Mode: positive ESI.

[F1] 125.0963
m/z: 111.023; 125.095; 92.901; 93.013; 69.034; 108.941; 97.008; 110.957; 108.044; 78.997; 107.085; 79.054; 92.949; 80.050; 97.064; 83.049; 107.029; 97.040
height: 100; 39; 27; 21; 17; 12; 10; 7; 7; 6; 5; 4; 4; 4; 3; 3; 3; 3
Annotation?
Best ion formula, uncertain: C8H13O+. This ion alone may not settle the call. Some main peaks are unassigned, so the spectrum may be mixed. The spectrum may be mixed. RT 524 s. Energy setting: 32.

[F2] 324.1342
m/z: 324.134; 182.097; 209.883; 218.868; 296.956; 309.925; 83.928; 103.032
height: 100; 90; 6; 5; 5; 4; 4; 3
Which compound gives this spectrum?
Ranked ion formulas (unconfirmed): C18H18N3O3+, score 0.33. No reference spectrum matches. RT 525 s. Energy setting: 32.

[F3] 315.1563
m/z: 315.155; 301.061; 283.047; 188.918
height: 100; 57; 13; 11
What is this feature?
The ion is C17H24NaO4+. This ion alone may not settle the call. RT 525 s. Energy setting: 32.

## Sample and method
Organism: Homo sapiens
Acquired on: Thermo Q Exactive HF-X Orbitrap
Preparation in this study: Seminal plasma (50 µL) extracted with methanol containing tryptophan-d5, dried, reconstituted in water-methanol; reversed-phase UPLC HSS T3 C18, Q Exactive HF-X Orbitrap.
Material: NIST SRM 1950 blood plasma
Run type: standard
This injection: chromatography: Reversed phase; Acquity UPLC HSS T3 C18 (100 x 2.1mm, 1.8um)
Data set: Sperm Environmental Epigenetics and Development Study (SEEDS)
